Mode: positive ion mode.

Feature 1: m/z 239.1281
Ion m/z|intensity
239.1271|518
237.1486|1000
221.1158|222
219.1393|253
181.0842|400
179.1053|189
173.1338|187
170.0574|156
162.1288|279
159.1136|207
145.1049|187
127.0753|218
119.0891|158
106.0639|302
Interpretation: The ion is C13H19O4+. A better scan would help confirm this. It comes off at 2.9 min.

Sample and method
Species: Cyanobacteria
MS platform: maXis
Study: Cyanobacteria Plate 32 33 34
Repository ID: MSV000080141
